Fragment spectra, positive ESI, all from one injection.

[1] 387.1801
55.0544 / 3%; 67.0543 / 3%; 72.0807 / 14%; 79.0542 / 4%; 81.0697 / 3%; 93.0699 / 2%; 95.0492 / 3%; 95.0855 / 4% [C7H11+]; 105.0698 / 100% [C8H9+]; 352.3208 / 9%; 369.3470 / 12%
-> Likely formula C22H26O6 ([M+H]+, ion C22H27O6+). Observed at 369 s.
Possible structures for C22H26O6 [M+H]+ (probability): Cc1ccc(C2OC3COC(c4ccc(C)cc4)OC3C(C(O)CO)O2)cc1 (46%); Cc1ccccc1C1OC2COC(c3ccccc3C)OC2C(C(O)CO)O1 (7%); Cc1ccc(C2OCC(C3OC(c4ccc(C)cc4)OC3C(O)CO)O2)cc1 (4%); Cc1ccc(C2OCC(C(O)C(O)C3COC(c4ccc(C)cc4)O3)O2)cc1 (3%); none of these (40%)

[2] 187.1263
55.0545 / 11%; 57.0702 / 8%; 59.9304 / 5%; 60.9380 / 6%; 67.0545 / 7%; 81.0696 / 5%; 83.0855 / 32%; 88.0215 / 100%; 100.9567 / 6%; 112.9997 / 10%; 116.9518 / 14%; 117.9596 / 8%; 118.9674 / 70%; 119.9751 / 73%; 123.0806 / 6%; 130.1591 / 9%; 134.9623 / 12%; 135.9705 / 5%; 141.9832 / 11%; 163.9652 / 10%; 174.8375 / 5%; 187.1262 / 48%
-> [M+H]+ of C9H18N2S, probably 3-cyclohexyl-1,1-dimethylthiourea, CN(C)C(=S)NC1CCCCC1. Observed at 375 s.

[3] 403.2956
67.0543 / 33% [C5H7+]; 69.0699 / 11% [C5H9+]; 72.0809 / 12% [C4H10N+]; 79.0540 / 8% [C6H7+]; 81.0698 / 36% [C6H9+]; 95.0855 / 10% [C7H11+]; 105.0697 / 14% [C8H9+]; 107.0491 / 8% [C7H7O+]; 109.1008 / 7% [C8H13+]; 114.0914 / 32% [C6H12NO+]; 129.0699 / 9% [C10H9+]; 131.1180 / 20% [C6H15N2O+]; 133.0649 / 9% [C9H9O+]; 135.0802 / 7% [C9H11O+]; 147.0801 / 20% [C10H11O+]; 151.0752 / 7% [C9H11O2+]; 157.1006 / 11% [C12H13+]; 175.0754 / 11% [C11H11O2+]; 245.1888 / 9%; 273.1846 / 9% [C18H25O2+]; 344.2572 / 9% [C22H34NO2+]; 403.2952 / 100% [precursor]
-> Tentative composition C24H39N2O3+. Observed at 391 s.

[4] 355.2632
55.0546 / 6% [C4H7+]; 79.0542 / 7% [C6H7+]; 81.0699 / 10% [C6H9+]; 93.0698 / 10% [C7H9+]; 95.0856 / 10% [C7H11+]; 105.0699 / 9% [C8H9+]; 107.0855 / 16% [C8H11+]; 109.1013 / 7% [C8H13+]; 119.0855 / 14% [C9H11+]; 121.1013 / 9% [C9H13+]; 131.0854 / 9% [C10H11+]; 133.1012 / 12% [C10H13+]; 135.1171 / 5% [C10H15+]; 145.1012 / 15% [C11H13+]; 159.1170 / 8% [C12H15+]; 171.1169 / 6% [C13H15+]; 179.0339 / 15%; 213.1640 / 12% [C16H21+]; 299.0902 / 5%; 309.2576 / 17% [C23H33+]; 337.2529 / 25% [C24H33O+]; 355.2629 / 100% [precursor]
-> The ion is C24H35O2+. A better scan would help confirm this. Observed at 412 s.

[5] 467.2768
55.0543 / 6% [C4H7+]; 57.0338 / 13% [C3H5O+]; 57.0701 / 32% [C4H9+]; 67.0544 / 12% [C5H7+]; 69.0698 / 4% [C5H9+]; 71.0855 / 22% [C5H11+]; 75.0262 / 8%; 81.0697 / 15% [C6H9+]; 83.0855 / 7% [C6H11+]; 85.1014 / 11% [C6H13+]; 92.0531 / 4%; 95.0853 / 17% [C7H11+]; 98.9841 / 44% [H4O4P+]; 109.1014 / 10% [C8H13+]; 123.1171 / 5% [C9H15+]; 155.0104 / 52% [C3H8O5P+]; 229.0487 / 5%; 239.2373 / 7% [C16H31O+]; 313.2734 / 100% [C19H37O3+]; 430.3149 / 7%; 431.3171 / 8%; 449.2643 / 13%
-> Tentative composition C22H44O8P+. Likely class: Glycerophospholipids. Observed at 422 s.

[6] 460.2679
67.0543 / 4%; 69.0335 / 8% [C4H5O+]; 81.0698 / 6% [C6H9+]; 91.0541 / 5% [C7H7+]; 93.0697 / 4%; 95.0854 / 4%; 105.0698 / 3%; 107.0853 / 12% [C8H11+]; 117.0699 / 2%; 119.0855 / 100% [C9H11+]; 129.0547 / 2%; 133.0644 / 5% [C9H9O+]; 135.0804 / 17% [C9H11O+]; 149.0961 / 3%; 151.0752 / 3%; 232.1560 / 2%; 281.1392 / 5% [C15H21O5+]; 288.2692 / 5% [C20H34N+]; 292.8127 / 2%; 306.2815 / 4%; 415.2099 / 8% [C24H31O6+]; 442.2707 / 7%
-> Likely formula C26H34O6 ([M+NH4]+, ion C26H38NO6+). A better scan would help confirm this. Observed at 426 s.

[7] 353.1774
55.0545 / 38% [C4H7+]; 57.0336 / 21% [C3H5O+]; 67.0543 / 81% [C5H7+]; 69.0699 / 37% [C5H9+]; 71.0855 / 70% [C5H11+]; 79.0542 / 42% [C6H7+]; 81.0699 / 100% [C6H9+]; 83.0853 / 21% [C6H11+]; 93.0698 / 58% [C7H9+]; 95.0855 / 77% [C7H11+]; 97.1010 / 18% [C7H13+]; 99.0804 / 39% [C6H11O+]; 105.0698 / 24% [C8H9+]; 107.0856 / 40% [C8H11+]; 109.1012 / 26% [C8H13+]; 121.1013 / 27%; 135.1168 / 22% [C10H15+]; 147.1167 / 24% [C11H15+]; 243.2111 / 24%; 261.2221 / 39%; 279.2316 / 17%; 353.1771 / 37% [precursor]
-> Tentative composition C20H22FN4O+. A better scan would help confirm this. Observed at 444 s.

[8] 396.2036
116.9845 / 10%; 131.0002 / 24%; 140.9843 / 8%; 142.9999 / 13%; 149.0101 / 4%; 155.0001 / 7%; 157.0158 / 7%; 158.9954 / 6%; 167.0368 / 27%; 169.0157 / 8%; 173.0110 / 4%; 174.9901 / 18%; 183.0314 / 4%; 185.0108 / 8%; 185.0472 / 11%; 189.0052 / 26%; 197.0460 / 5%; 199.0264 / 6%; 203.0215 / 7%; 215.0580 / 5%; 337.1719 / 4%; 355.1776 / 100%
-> Reads as metal adduct ion. Observed at 451 s.

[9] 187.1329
55.0544 / 17% [C4H7+]; 57.0338 / 3%; 57.0700 / 6% [C4H9+]; 59.0493 / 7% [C3H7O+]; 67.0543 / 98% [C5H7+]; 71.0491 / 4% [C4H7O+]; 81.0698 / 15% [C6H9+]; 83.0855 / 19% [C6H11+]; 85.0648 / 6% [C5H9O+]; 88.0215 / 50%; 93.0698 / 4% [C7H9+]; 95.0856 / 9% [C7H11+]; 109.1012 / 100% [C8H13+]; 112.9999 / 4%; 116.9515 / 4%; 118.9673 / 30%; 119.0854 / 6% [C9H11+]; 119.9753 / 33%; 130.1590 / 8%; 134.9624 / 5%; 137.0960 / 5% [C9H13O+]; 173.1173 / 23% [C9H17O3+]
-> Likely formula C10H18O3 ([M+H]+, ion C10H19O3+). Observed at 454 s.
Possible structures for C10H18O3 [M+H]+ (probability): Methyl 9-oxononanoate, COC(=O)CCCCCCCC=O (6%); methyl 2-formyloctanoate, CCCCCCC(C=O)C(=O)OC (4%); none of these (90%)

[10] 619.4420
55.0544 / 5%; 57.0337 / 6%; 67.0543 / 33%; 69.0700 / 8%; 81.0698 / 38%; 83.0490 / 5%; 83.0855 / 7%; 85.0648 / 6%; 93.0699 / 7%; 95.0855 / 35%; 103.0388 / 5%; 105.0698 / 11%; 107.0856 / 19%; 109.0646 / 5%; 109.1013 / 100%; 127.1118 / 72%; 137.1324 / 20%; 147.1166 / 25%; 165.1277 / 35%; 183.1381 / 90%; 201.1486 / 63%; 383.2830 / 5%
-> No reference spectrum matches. Ranked ion formulas (unconfirmed): C33H63O10+ 0.82. Top candidate: [M+H]+ of C33H62O10. Under C33H63O10+: main product ions: 201.1486 C11H21O3+, 183.1381 C11H19O2+, 165.1277 C11H17O+, 147.1166 C11H15+, 137.1324 C10H17+, 127.1118 C8H15O+, 109.1013 C8H13+, 109.0646 C7H9O+, 107.0856 C8H11+, 105.0698 C8H9+, 103.0388 C4H7O3+, 95.0855 C7H11+, 93.0699 C7H9+, 85.0648 C5H9O+, 83.0855 C6H11+, 83.0490 C5H7O+, 81.0698 C6H9+, 69.0700 C5H9+, 67.0543 C5H7+, 57.0337 C3H5O+, 55.0544 C4H7+. Observed at 482 s.

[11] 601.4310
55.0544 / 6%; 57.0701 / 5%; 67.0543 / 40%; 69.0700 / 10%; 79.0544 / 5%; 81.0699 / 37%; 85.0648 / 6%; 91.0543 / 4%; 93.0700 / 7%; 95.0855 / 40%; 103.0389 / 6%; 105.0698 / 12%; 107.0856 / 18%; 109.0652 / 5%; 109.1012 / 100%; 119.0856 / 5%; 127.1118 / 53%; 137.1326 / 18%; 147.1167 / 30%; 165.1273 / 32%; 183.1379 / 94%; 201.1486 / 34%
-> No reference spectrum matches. Ranked ion formulas (unconfirmed): C33H61O9+ 0.82. Top candidate: [M+H]+ of C33H60O9. Under C33H61O9+: assigned ions: 201.1486 C11H21O3+, 183.1379 C11H19O2+, 165.1273 C11H17O+, 147.1167 C11H15+, 137.1326 C10H17+, 127.1118 C8H15O+, 119.0856 C9H11+, 109.1012 C8H13+, 109.0652 C7H9O+, 107.0856 C8H11+, 105.0698 C8H9+, 103.0389 C4H7O3+, 95.0855 C7H11+, 93.0700 C7H9+, 91.0543 C7H7+, 85.0648 C5H9O+, 81.0699 C6H9+, 79.0544 C6H7+, 69.0700 C5H9+, 67.0543 C5H7+, 57.0701 C4H9+, 55.0544 C4H7+. Observed at 484 s.

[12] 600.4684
87.0441 / 7% [C4H7O2+]; 89.0597 / 100% [C4H9O2+]; 91.0667 / 12%; 94.9775 / 6%; 97.9818 / 6%; 105.0697 / 7% [C8H9+]; 127.0385 / 8% [C6H7O3+]; 133.0862 / 67% [C6H13O3+]; 164.2100 / 7%; 177.1116 / 22% [C8H17O4+]; 227.1199 / 6%; 272.8308 / 6%; 415.2533 / 55% [C18H39O10+]; 481.3659 / 9%; 494.3767 / 7%
-> [M+NH4]+ of C30H62O10; probably Polidocanol, CCCCCCCCCCCCOCCOCCOCCOCCOCCOCCOCCOCCOCCO or a near isomer. Likely class: Organooxygen compounds. Observed at 487 s.
Possible structures for C30H62O10 [M+NH4]+ (probability): Polidocanol, CCCCCCCCCCCCOCCOCCOCCOCCOCCOCCOCCOCCOCCO (83%); none of these (17%)

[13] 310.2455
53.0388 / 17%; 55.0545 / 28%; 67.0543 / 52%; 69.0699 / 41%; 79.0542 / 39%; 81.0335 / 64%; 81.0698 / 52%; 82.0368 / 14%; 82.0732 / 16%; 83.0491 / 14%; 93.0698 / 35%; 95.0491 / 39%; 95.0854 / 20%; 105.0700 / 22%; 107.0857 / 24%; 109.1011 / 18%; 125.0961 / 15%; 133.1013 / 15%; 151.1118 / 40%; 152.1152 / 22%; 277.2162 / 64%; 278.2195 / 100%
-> The ion is C19H33O3+. The selected precursor is its M+1 isotope peak. Observed at 495 s.

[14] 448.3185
57.0701 / 8% [C4H9+]; 67.0543 / 9% [C5H7+]; 69.0701 / 5% [C5H9+]; 71.0854 / 5% [C5H11+]; 79.0541 / 13% [C6H7+]; 81.0698 / 13% [C6H9+]; 89.0598 / 8%; 93.0700 / 16% [C7H9+]; 95.0488 / 6% [C6H7O+]; 95.0855 / 14% [C7H11+]; 105.0697 / 8% [C8H9+]; 107.0852 / 7% [C8H11+]; 117.0696 / 8% [C9H9+]; 119.0860 / 8% [C9H11+]; 121.0648 / 100% [C8H9O+]; 121.1010 / 8% [C9H13+]; 131.0860 / 10% [C10H11+]; 133.1012 / 5% [C10H13+]; 138.0915 / 12% [C8H12NO+]; 173.1330 / 5% [C13H17+]; 247.2435 / 6%; 448.3175 / 11% [precursor]
-> Likely formula C28H43NO2 ([M+Na]+, ion C28H43NNaO2+). Observed at 496 s.

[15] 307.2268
55.0179 / 32% [C3H3O+]; 55.0545 / 85% [C4H7+]; 67.0543 / 57% [C5H7+]; 69.0700 / 30% [C5H9+]; 79.0541 / 100% [C6H7+]; 81.0698 / 47% [C6H9+]; 83.0491 / 32% [C5H7O+]; 83.0855 / 26% [C6H11+]; 91.0621 / 24%; 93.0699 / 79% [C7H9+]; 95.0855 / 28% [C7H11+]; 97.1011 / 53% [C7H13+]; 105.0695 / 39% [C8H9+]; 107.0490 / 30% [C7H7O+]; 107.0855 / 78% [C8H11+]; 109.1011 / 26% [C8H13+]; 119.0854 / 25% [C9H11+]; 121.1012 / 26% [C9H13+]; 125.0962 / 81% [C8H13O+]; 149.0961 / 57% [C10H13O+]; 203.1268 / 46%; 275.2006 / 93% [C18H27O2+]
-> A weak lead: FA 18:4;O methyl ester, C19H30O3, [M+H]+. Observed at 499 s.

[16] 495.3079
55.0544 / 5% [C4H7+]; 57.0337 / 10% [C3H5O+]; 67.0543 / 8% [C5H7+]; 69.0699 / 6% [C5H9+]; 81.0698 / 12% [C6H9+]; 83.0855 / 5% [C6H11+]; 93.0697 / 2%; 95.0855 / 11% [C7H11+]; 97.1012 / 5% [C7H13+]; 98.9841 / 100% [H4O4P+]; 109.1012 / 5% [C8H13+]; 116.9947 / 3%; 123.1170 / 2%; 155.0104 / 91% [C3H8O5P+]; 173.0209 / 22% [C3H10O6P+]; 229.0471 / 17% [C6H14O7P+]; 247.0572 / 3%
-> Likely formula C24H47O8P ([M+H]+, ion C24H48O8P+). Observed at 506 s.

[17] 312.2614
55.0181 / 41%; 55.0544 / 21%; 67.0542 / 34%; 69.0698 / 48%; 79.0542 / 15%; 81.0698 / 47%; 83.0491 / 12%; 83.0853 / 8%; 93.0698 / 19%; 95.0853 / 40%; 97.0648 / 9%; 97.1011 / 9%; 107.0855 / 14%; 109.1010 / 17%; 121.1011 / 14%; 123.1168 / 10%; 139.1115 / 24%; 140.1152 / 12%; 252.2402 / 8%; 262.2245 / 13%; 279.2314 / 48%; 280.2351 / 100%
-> Tentative composition C19H35O3+. The selected precursor is its M+1 isotope peak. Observed at 507 s.

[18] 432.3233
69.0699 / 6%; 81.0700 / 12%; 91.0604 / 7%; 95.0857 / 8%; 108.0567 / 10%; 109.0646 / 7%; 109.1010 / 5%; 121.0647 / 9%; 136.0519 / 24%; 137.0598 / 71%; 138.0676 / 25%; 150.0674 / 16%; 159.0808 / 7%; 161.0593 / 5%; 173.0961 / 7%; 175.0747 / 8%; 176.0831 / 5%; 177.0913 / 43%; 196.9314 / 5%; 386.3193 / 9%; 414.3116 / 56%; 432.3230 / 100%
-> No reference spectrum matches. Ranked ion formulas (unconfirmed): C23H47NO4P+ 0.51; C25H42N3O3+ 0.29. Top candidate: [M+H]+ of C23H46NO4P. Under C23H47NO4P+: main product ions: 414.3116 C23H45NO3P+, 173.0961 C12H13O+, 159.0808 C11H11O+, 121.0647 C8H9O+, 109.1010 C8H13+, 109.0646 C7H9O+, 95.0857 C7H11+, 81.0700 C6H9+, 69.0699 C5H9+. Mass differences fit H2O to 414.3116. Observed at 514 s.

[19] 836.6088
67.0543 / 40% [C5H7+]; 69.0697 / 5% [C5H9+]; 79.0891 / 5%; 81.0698 / 38% [C6H9+]; 83.0855 / 8% [C6H11+]; 85.0286 / 6% [C4H5O2+]; 85.0647 / 8% [C5H9O+]; 95.0492 / 5% [C6H7O+]; 95.0856 / 30% [C7H11+]; 103.0387 / 6% [C4H7O3+]; 105.0698 / 11% [C8H9+]; 107.0854 / 20% [C8H11+]; 109.1011 / 100% [C8H13+]; 127.1118 / 60% [C8H15O+]; 137.1325 / 10% [C10H17+]; 147.1167 / 30% [C11H15+]; 161.1906 / 5%; 165.1273 / 30% [C11H17O+]; 183.1380 / 78% [C11H19O2+]; 201.1485 / 86% [C11H21O3+]; 325.0791 / 5%; 326.9244 / 6%
-> Likely formula C44H82O13 ([M+NH4]+, ion C44H86NO13+). Observed at 528 s.

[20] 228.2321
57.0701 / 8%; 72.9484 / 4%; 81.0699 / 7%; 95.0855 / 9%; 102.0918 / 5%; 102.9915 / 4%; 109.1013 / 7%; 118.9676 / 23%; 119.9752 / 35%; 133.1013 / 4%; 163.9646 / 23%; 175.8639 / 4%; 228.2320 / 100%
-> Tentative composition C14H30NO+. A better scan would help confirm this. Observed at 533 s.

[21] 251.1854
59.0493 / 100% [C3H7O+]; 117.0911 / 13% [C6H13O2+]; 126.0939 / 6%; 141.8561 / 7%; 160.0005 / 6%
-> [M+H]+ of C12H26O5; best candidate, uncertain: Tetrapropylene glycol, CC(O)COC(C)COC(C)COC(C)CO. Likely class: Organooxygen compounds. Observed at 539 s.
Possible structures for C12H26O5 [M+H]+ (probability): Tetrapropylene glycol, CC(O)COC(C)COC(C)COC(C)CO (66%); CC(O)COC(C)COCC(C)OCC(C)O (5%); none of these (29%)

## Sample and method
Source: Mus musculus
MS platform: Q Exactive
Study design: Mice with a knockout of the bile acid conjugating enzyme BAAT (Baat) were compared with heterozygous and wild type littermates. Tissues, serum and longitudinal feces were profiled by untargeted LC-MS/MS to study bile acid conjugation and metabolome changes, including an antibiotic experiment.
Material: feces
Extract: 70% methanol
Genotype: heterozygous Baat knockout
Dataset: BAAT knockout mouse metabolome
